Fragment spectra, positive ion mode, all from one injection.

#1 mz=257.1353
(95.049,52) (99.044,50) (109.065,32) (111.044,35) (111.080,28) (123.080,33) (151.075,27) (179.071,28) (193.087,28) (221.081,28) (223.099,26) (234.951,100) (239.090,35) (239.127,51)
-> No confident match or formula. Retention time: 1.1 min.

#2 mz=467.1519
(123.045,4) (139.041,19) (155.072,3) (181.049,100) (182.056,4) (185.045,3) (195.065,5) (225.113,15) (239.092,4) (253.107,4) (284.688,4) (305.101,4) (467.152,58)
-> C20H28NaO11+; most likely C20H28O11 as [M+Na]+. No structure assigned. Another ion of the same compound would help confirm this. Retention time: 1.1 min.
Peak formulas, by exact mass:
  m/z 181.049 C9H9O4+
  m/z 195.065 C10H11O4+
  m/z 225.113 C12H17O4+
  m/z 253.107 C13H17O5+
  m/z 467.152 C20H28NaO11+ (precursor)

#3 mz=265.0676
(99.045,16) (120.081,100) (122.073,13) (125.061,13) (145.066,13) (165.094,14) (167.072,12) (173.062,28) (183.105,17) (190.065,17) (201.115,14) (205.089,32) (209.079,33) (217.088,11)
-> By mass alone: 125.061 C7H9O2+, 99.045 C5H7O2+. Formula candidates: C9H17N2O3S2+ (60% of fragment height). Retention time: 1.1 min.

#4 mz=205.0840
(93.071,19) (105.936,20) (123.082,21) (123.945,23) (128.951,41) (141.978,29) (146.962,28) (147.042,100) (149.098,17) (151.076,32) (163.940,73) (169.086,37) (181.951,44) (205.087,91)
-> By mass alone: 93.071 C7H9+. Retention time: 1.1 min.

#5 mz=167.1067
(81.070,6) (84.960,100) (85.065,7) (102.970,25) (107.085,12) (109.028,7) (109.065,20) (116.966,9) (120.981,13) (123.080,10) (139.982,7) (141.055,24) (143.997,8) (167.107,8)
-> C10H15O2+; most likely C10H14O2 as [M+H]+. No structure assigned. Some main peaks are unassigned, so the spectrum may be mixed. Retention time: 1.1 min.

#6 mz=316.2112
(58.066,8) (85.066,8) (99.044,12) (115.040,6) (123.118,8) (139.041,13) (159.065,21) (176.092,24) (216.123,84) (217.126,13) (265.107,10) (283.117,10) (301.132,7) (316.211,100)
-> Tentatively COC(=O)CCC(=O)OCCN1C(C)(C)CC(O)CC1(C)C (C16H29NO5, [M+H]+). Retention time: 1.1 min.
Ranked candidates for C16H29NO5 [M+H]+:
  0.61 COC(=O)CCC(=O)OCCN1C(C)(C)CC(O)CC1(C)C
  0.06 C=C(CC(=O)OC)OOCCN1C(C)(C)CC(O)CC1(C)C
  0.03 COC(=O)CCC(=O)OCCN1C(C)(C)CCC(O)C1(C)C
  0.30 other
Peak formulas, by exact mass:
  m/z 58.066 C3H8N+
  m/z 85.066 C5H9O+
  m/z 99.044 C5H7O2+
  m/z 123.118 C9H15+
  m/z 159.065 C7H11O4+
  m/z 176.092 C7H14NO4+
  m/z 216.123 C10H18NO4+
  m/z 316.211 C16H30NO5+ (precursor)

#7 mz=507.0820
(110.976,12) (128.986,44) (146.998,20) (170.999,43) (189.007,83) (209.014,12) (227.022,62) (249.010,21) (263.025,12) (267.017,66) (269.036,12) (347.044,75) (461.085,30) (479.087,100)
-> Likely metal adduct ion. Retention time: 1.2 min.

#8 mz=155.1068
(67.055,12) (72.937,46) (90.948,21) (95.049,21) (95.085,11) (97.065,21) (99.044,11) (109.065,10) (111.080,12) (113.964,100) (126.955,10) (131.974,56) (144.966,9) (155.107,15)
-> C9H15O2+; most likely C9H14O2 as [M+H]+. No structure assigned. Some main peaks are unassigned, so the spectrum may be mixed. Retention time: 1.2 min.

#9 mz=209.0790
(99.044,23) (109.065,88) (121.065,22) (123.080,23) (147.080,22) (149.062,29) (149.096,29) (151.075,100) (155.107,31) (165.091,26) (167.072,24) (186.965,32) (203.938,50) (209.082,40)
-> Tentative composition C11H13O4+. Retention time: 1.2 min.
Peak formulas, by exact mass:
  m/z 99.044 C5H7O2+
  m/z 109.065 C7H9O+
  m/z 121.065 C8H9O+ (C3H4O3 lost)
  m/z 147.080 C10H11O+ (CH2O3 lost)
  m/z 151.075 C9H11O2+ (C2H2O2 lost)
  m/z 165.091 C10H13O2+ (CO2 lost)
  m/z 209.082 C11H13O4+ (precursor)

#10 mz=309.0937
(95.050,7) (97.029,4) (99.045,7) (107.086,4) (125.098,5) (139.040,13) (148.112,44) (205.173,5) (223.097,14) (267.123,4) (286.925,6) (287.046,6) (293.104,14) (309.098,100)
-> Tentative composition C15H17O7+. Another ion of the same compound would help confirm this. Retention time: 1.1 min.

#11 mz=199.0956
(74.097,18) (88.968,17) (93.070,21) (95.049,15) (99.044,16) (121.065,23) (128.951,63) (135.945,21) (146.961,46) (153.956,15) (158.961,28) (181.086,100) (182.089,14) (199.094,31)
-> The ion is C10H15O4+. A better scan would help confirm this. Some main peaks are unassigned, so the spectrum may be mixed. Retention time: 1.2 min.

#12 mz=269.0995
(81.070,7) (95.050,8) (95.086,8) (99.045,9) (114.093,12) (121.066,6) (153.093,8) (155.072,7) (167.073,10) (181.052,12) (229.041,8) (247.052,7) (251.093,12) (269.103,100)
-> By mass alone: 99.045 C5H7O2+, 95.086 C7H11+, 95.050 C6H7O+, 81.070 C6H9+. Retention time: 1.0 min.

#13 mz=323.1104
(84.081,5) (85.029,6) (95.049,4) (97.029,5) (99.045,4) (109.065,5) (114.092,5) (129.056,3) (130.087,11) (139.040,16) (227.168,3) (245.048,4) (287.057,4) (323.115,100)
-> By mass alone: 130.087 C6H12NO2+, 114.092 C6H12NO+, 85.029 C4H5O2+, 84.081 C5H10N+. Retention time: 1.0 min.

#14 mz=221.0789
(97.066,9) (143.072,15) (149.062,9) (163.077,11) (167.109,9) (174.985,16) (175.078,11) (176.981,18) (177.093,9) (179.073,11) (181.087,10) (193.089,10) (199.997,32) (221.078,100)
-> Tentative composition C10H14NaO4+. A better scan would help confirm this. Some main peaks are unassigned, so the spectrum may be mixed. Retention time: 1.1 min.

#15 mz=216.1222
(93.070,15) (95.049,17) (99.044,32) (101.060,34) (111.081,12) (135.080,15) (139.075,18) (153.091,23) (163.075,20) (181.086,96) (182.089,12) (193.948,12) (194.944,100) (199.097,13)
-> C10H18NO4+; most likely C10H14O4 as [M+NH4]+. No structure assigned. Retention time: 1.1 min.
Ranked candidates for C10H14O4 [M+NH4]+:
  0.11 1-(2-methyl-5-oxooxolan-2-yl)pentane-1,4-dione, CC(=O)CCC(=O)C1(C)CCC(=O)O1
  0.05 CC1C2OC3(C)CC(=O)C1CC3(O)O2
  0.84 other
Peak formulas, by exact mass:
  m/z 93.070 C7H9+
  m/z 95.049 C6H7O+
  m/z 99.044 C5H7O2+
  m/z 101.060 C5H9O2+
  m/z 111.081 C7H11O+
  m/z 139.075 C8H11O2+ (C2H7NO2 lost)
  m/z 163.075 C10H11O2+ (2 H2O + NH3 lost)
  m/z 181.086 C10H13O3+ (H2O + NH3 lost)
  m/z 199.097 C10H15O4+ (NH3 lost)

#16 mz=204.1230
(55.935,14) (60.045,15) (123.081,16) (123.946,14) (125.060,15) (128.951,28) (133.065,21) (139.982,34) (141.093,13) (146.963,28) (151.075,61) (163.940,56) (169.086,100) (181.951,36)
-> C9H18NO4+; most likely C9H14O4 as [M+NH4]+. No structure assigned. Some main peaks are unassigned, so the spectrum may be mixed. Retention time: 1.0 min.

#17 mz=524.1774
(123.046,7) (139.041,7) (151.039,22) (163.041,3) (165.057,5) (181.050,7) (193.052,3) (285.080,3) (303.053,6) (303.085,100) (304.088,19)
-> C24H30NO12+; most likely C24H26O12 as [M+NH4]+. No structure assigned. Retention time: 1.1 min.
Peak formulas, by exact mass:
  m/z 151.039 C8H7O3+
  m/z 181.050 C9H9O4+
  m/z 303.053 C8H15O12+
  m/z 303.085 C16H15O6+

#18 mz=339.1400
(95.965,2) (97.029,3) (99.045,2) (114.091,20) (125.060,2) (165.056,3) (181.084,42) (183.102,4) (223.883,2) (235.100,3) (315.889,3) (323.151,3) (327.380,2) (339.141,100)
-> Formula candidates: C13H27N2O4S2+ (79% of fragment height). Retention time: 1.0 min.

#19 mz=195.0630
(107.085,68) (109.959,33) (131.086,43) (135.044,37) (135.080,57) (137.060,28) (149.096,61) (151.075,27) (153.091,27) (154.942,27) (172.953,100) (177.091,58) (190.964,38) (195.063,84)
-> Tentative composition C10H11O4+. A better scan would help confirm this. Retention time: 1.2 min.

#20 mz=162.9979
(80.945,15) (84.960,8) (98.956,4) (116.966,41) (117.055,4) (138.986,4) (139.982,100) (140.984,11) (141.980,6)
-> Likely inorganic or metal-containing ion. Retention time: 1.0 min.

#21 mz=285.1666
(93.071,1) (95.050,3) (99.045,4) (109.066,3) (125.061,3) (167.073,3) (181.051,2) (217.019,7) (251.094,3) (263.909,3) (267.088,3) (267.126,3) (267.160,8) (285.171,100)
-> By mass alone: 125.061 C7H9O2+, 109.066 C7H9O+, 99.045 C5H7O2+, 93.071 C7H9+. Retention time: 1.1 min.

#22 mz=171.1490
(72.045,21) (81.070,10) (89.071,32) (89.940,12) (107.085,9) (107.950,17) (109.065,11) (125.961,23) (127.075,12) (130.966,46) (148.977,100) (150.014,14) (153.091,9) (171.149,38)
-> Tentative composition C9H19N2O+. Some main peaks are unassigned, so the spectrum may be mixed. Retention time: 1.0 min.

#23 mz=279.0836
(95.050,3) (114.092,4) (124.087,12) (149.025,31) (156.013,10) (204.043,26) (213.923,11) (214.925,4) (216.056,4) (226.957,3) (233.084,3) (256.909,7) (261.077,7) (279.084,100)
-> Unknown. Retention time: 1.0 min.

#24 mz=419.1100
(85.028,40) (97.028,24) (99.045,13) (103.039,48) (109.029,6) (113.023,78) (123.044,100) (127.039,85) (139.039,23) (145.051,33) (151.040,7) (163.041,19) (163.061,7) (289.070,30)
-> By mass alone: 113.023 C5H5O3+, 103.039 C4H7O3+, 99.045 C5H7O2+, 85.028 C4H5O2+. Formula candidates: C19H19N2O9+ (89% of fragment height). Retention time: 1.2 min.

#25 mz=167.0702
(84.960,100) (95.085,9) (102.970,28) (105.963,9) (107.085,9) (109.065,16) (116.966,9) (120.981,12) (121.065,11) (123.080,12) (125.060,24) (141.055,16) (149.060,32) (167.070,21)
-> C9H11O3+; most likely C9H10O3 as [M+H]+. No structure assigned. Some main peaks are unassigned, so the spectrum may be mixed. Retention time: 0.9 min.

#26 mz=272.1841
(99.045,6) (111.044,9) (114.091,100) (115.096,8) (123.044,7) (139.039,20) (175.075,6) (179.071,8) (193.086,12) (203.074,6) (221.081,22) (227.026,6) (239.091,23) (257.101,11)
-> By mass alone: 99.045 C5H7O2+. Formula candidates: C14H26NO4+ (45% of fragment height). Retention time: 1.0 min.

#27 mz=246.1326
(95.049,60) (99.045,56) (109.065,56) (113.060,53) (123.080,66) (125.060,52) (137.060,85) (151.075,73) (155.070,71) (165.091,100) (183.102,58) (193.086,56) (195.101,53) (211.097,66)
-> Tentative composition C11H20NO5+. Retention time: 1.0 min.
Peak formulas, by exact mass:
  m/z 95.049 C6H7O+
  m/z 99.045 C5H7O2+
  m/z 109.065 C7H9O+
  m/z 113.060 C6H9O2+
  m/z 125.060 C7H9O2+
  m/z 137.060 C8H9O2+
  m/z 151.075 C9H11O2+ (C2H9NO3 lost)
  m/z 155.070 C8H11O3+ (C3H9NO2 lost)
  m/z 165.091 C10H13O2+ (CH7NO3 lost)
  m/z 183.102 C10H15O3+ (CH5NO2 lost)
  m/z 193.086 C11H13O3+ (2 H2O + NH3 lost)
  m/z 211.097 C11H15O4+ (H2O + NH3 lost)

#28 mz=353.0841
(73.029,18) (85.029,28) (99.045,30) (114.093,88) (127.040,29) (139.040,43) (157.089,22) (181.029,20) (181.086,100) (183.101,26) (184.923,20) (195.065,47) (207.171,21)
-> By mass alone: 114.093 C6H12NO+, 85.029 C4H5O2+, 73.029 C3H5O2+. Formula candidates: C10H18N4O8P+ (88% of fragment height). Retention time: 1.0 min.

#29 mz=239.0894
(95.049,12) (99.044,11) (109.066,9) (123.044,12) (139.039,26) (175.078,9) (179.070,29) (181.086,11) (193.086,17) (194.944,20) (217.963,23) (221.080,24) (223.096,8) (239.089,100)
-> Tentative composition C10H16NaO5+. Another ion of the same compound would help confirm this. Retention time: 1.0 min.

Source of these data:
Species: Homo sapiens
Instrument: Q Exactive
Preparation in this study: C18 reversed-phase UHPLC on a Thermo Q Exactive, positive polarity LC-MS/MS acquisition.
Method: C18 RP-UHPLC, positive mode, Q Exactive
Material: feces
Data set: ONR HumanStudy
Tags: Sleep
Repository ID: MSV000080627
